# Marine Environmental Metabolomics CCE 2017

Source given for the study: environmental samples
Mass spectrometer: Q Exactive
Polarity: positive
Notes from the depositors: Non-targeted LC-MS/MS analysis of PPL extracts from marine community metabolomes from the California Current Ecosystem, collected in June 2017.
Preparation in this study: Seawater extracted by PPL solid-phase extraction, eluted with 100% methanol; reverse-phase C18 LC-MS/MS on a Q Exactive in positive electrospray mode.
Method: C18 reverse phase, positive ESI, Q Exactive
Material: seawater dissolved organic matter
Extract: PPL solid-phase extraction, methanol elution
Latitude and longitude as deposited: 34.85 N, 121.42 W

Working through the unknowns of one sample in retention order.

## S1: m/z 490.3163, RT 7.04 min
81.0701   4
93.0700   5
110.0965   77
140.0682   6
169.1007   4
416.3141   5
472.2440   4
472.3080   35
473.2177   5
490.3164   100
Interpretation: By mass alone: 169.1007 C13H13+, 110.0965 C7H12N+, 93.0700 C7H9+, 81.0701 C6H9+. No formula scored well. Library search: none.

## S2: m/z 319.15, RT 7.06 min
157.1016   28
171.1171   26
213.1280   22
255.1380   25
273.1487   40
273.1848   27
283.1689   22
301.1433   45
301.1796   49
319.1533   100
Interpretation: No formula scored well. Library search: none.

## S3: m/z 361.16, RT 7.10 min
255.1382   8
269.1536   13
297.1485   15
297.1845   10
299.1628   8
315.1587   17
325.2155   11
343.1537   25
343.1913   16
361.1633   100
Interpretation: Reads as calcium adduct ion (CaC15H31NO4S+).

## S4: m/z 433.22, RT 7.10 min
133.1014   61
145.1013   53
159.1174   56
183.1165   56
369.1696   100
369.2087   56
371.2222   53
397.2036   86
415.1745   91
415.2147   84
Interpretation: By mass alone: 159.1174 C12H15+, 133.1014 C10H13+. No formula scored well. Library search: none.

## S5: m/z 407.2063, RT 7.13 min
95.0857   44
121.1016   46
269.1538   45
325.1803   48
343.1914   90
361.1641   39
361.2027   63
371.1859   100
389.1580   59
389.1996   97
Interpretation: By mass alone: 121.1016 C9H13+, 95.0857 C7H11+. No formula scored well. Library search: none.

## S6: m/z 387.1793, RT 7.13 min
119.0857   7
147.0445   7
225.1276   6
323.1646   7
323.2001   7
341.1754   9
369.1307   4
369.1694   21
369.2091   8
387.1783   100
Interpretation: By mass alone: 119.0857 C9H11+. No formula scored well. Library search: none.

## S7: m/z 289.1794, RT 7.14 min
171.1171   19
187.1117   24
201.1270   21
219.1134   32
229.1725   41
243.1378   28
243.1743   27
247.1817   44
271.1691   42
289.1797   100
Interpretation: By mass alone: 171.1171 C13H15+. No formula scored well. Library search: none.

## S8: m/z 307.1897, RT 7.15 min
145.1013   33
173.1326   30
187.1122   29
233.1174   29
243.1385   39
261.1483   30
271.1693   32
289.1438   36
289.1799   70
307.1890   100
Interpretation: By mass alone: 173.1326 C13H17+. No formula scored well. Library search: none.

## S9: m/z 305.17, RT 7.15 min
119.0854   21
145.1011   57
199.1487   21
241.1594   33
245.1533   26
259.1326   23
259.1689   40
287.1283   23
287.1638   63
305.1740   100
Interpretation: Reads as calcium adduct ion (CaC13H31NO2S+).

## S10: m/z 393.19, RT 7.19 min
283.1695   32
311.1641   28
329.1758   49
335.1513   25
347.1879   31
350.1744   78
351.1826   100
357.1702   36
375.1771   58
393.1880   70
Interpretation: No formula scored well. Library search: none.

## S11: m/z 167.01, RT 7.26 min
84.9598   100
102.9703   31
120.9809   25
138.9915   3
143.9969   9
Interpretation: Reads as calcium adduct ion (CaC3H8N2O2Na+).

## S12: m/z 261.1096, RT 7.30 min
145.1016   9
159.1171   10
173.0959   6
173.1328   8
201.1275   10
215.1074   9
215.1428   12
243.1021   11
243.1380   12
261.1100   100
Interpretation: By mass alone: 159.1171 C12H15+. No formula scored well. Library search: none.

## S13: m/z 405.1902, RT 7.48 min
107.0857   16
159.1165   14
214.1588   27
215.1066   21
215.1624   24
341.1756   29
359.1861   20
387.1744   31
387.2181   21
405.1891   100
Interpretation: By mass alone: 159.1165 C12H15+, 107.0857 C8H11+. No formula scored well. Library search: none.

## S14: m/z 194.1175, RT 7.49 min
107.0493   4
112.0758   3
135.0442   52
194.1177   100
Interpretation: By mass alone: 112.0758 C6H10NO+, 107.0493 C7H7O+. No formula scored well. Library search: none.

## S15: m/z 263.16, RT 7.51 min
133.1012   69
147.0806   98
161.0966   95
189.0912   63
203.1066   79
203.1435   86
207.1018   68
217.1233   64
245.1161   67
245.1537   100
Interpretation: No formula scored well. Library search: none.

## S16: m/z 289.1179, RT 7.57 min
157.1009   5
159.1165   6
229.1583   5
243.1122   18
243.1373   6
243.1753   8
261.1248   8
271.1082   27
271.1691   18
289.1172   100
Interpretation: By mass alone: 159.1165 C12H15+. No formula scored well. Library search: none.

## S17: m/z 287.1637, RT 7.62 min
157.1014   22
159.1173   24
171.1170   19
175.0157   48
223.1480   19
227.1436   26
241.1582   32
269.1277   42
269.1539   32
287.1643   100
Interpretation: By mass alone: 171.1170 C13H15+, 159.1173 C12H15+. No formula scored well. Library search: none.

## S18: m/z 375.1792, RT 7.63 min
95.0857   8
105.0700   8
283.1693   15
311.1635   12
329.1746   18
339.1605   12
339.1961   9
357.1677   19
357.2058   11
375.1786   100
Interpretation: By mass alone: 105.0700 C8H9+, 95.0857 C7H11+. No formula scored well. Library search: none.

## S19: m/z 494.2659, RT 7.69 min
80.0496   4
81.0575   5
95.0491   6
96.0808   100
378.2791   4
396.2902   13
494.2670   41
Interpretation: By mass alone: 96.0808 C6H10N+, 95.0491 C6H7O+. No formula scored well. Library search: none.

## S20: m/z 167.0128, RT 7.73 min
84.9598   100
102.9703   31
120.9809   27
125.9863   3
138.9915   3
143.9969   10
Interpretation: Reads as inorganic or metal-containing ion.

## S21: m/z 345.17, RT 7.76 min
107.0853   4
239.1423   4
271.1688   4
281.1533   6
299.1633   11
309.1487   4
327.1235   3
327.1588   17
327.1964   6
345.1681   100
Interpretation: By mass alone: 107.0853 C8H11+. No formula scored well. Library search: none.

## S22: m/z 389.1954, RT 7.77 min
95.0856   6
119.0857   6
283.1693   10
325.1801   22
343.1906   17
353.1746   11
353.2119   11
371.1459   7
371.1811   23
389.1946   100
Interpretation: By mass alone: 119.0857 C9H11+, 95.0856 C7H11+. No formula scored well. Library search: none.

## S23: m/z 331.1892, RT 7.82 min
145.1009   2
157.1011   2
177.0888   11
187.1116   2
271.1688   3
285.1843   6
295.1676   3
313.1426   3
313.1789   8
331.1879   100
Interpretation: No formula scored well. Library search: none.

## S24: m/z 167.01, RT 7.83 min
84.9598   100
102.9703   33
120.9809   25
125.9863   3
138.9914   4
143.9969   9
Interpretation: Reads as calcium adduct ion (CaC3H8N2O2Na+).

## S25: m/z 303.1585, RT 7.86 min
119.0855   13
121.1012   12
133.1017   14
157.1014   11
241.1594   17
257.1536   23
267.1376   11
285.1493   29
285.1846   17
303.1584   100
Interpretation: By mass alone: 133.1017 C10H13+, 121.1012 C9H13+, 119.0855 C9H11+. No formula scored well. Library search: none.

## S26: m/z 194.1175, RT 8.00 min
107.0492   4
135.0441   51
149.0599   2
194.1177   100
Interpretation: By mass alone: 107.0492 C7H7O+. No formula scored well. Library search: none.

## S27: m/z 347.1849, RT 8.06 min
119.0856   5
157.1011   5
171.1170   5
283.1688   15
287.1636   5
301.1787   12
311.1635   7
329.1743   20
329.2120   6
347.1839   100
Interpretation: By mass alone: 171.1170 C13H15+, 119.0856 C9H11+. No formula scored well. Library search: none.

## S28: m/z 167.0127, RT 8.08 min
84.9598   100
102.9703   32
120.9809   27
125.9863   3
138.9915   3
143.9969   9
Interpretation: Reads as inorganic or metal-containing ion.

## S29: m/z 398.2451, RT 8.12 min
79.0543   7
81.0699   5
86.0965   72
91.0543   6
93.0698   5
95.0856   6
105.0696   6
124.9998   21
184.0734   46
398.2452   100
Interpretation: By mass alone: 105.0696 C8H9+, 95.0856 C7H11+, 91.0543 C7H7+, 86.0965 C5H12N+, 79.0543 C6H7+. No formula scored well. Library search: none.

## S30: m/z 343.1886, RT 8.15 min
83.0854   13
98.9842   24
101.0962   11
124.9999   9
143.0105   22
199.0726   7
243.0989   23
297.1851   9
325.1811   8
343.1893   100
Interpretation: By mass alone: 101.0962 C6H13O+, 83.0854 C6H11+. No formula scored well. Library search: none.

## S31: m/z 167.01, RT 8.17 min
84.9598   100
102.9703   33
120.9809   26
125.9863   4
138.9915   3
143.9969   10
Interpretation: Reads as calcium adduct ion (CaC3H8N2O2Na+).

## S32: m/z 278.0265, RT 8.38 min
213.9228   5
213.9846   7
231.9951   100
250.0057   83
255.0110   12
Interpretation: Reads as metal adduct ion.

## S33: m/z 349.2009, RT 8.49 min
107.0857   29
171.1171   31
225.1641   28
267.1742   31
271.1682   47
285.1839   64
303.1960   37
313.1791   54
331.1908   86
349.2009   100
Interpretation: By mass alone: 171.1171 C13H15+, 107.0857 C8H11+. No formula scored well. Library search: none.

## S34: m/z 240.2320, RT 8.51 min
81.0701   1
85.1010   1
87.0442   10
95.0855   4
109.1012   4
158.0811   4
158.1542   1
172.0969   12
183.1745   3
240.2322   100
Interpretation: By mass alone: 158.1542 C9H20NO+, 109.1012 C8H13+, 95.0855 C7H11+, 85.1010 C6H13+, 81.0701 C6H9+. No formula scored well. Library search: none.
